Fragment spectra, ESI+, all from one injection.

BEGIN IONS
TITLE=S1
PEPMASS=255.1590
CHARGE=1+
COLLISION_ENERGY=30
55.055 352 C4H7+
71.086 324 C5H11+
73.065 313 C4H9O+
83.086 377 C6H11+
88.113 999
95.086 515 C7H11+
97.065 454 C6H9O+
100.113 332
109.101 495 C8H13+
111.044 298 C6H7O2+
125.096 450 C8H13O+
135.117 315 C10H15+
149.132 293 C11H17+
154.159 524
155.162 310
195.138 340 C12H19O2+
197.201 330
238.253 293
END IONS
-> Tentative composition C14H23O4+. Confidence 0.79. The spectrum may be mixed. Observed at 31.3 min.

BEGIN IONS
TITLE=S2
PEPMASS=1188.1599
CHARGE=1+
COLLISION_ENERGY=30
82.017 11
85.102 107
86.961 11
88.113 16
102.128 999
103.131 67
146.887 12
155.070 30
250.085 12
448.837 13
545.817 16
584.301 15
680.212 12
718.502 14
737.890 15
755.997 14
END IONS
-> Fragments with one fitting formula: 102.128 C6H16N+, 85.102 C6H13+. Observed at 31.4 min.

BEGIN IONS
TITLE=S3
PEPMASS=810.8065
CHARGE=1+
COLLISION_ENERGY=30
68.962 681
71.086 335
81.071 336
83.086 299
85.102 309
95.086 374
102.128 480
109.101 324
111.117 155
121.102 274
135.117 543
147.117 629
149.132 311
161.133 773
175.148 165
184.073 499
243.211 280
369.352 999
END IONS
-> Fragments with one fitting formula: 161.133 C12H17+, 149.132 C11H17+, 147.117 C11H15+, 135.117 C10H15+, 121.102 C9H13+, 111.117 C8H15+, 109.101 C8H13+, 102.128 C6H16N+, 95.086 C7H11+, 85.102 C6H13+, 83.086 C6H11+, 81.071 C6H9+. Observed at 31.4 min.

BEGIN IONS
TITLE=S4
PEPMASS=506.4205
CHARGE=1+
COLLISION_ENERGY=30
57.071 11
58.066 16
59.061 21
60.082 142
64.978 17
71.086 15
74.097 187
80.949 14
80.952 35
85.102 68 C6H13+
88.113 999
102.128 701
103.131 17
158.964 11
200.952 15
354.669 11
END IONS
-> Tentative composition C31H56NO4+. This spectrum alone may not be enough to confirm it. Confidence 0.67. The spectrum may be mixed. Observed at 31.4 min.

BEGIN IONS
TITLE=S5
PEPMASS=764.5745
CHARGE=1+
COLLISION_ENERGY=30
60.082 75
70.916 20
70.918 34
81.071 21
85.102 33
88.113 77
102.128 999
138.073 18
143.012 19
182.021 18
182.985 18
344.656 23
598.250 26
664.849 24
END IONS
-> Fragments with one fitting formula: 102.128 C6H16N+, 88.113 C5H14N+. Observed at 31.4 min.

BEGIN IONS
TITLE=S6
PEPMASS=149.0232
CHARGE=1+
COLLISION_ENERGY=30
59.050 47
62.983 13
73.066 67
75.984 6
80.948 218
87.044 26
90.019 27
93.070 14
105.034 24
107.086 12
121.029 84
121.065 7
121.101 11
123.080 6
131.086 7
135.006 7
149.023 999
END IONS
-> Tentative composition C8H5O3+. Observed at 31.3 min.

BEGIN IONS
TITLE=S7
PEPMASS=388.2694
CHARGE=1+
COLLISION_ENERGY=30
58.066 12
59.061 20
60.082 155
69.025 88
69.027 22
70.883 10
71.086 16
74.097 198
85.102 89 C6H13+
88.113 871
89.060 12
102.128 999
111.044 14
129.055 20
147.065 17
END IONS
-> Tentative composition C20H38NO6+. Confidence 0.81. Observed at 31.4 min.

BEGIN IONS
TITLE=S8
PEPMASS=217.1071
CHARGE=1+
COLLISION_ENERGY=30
55.055 33
80.948 999
83.050 50 C5H7O+
85.065 33
89.060 151 C4H9O2+
90.977 316
101.060 109 C5H9O2+
111.044 403 C6H7O2+
111.117 26
129.055 177 C6H9O3+
155.070 659 C8H11O3+
171.157 37
173.081 783 C8H13O4+
189.168 50
199.097 84 C10H15O4+
199.152 41
199.189 39
217.107 585 C10H17O5+ (precursor)
END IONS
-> Likely formula C10H16O5 ([M+H]+, ion C10H17O5+). Confidence 0.77. Observed at 31.4 min.
Ranked candidates: 0.29 Lactone G (AA-DEG), O=C1CCCCC(=O)OCCOCCO1 as [M+H]+; 0.05 bis(2-hydroxyethyl) hexanedioate, O=C(CCCCC(=O)OCCO)OCCO as [M+H-H2O]+; 0.66 other

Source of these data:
Species: Homo sapiens
Instrument: Thermo Q Exactive Orbitrap
Run details: strain: MiaPaCa-2; extract: methanol/MTBE/water lipid extraction (upper MTBE phase); material: pancreatic cancer cells; chromatography: Reversed phase; Cadenza CD-C18 HPLC column (3.0 μm) 2.0 mm i.d. x 150 mm length (Imtakt, CD025)
Data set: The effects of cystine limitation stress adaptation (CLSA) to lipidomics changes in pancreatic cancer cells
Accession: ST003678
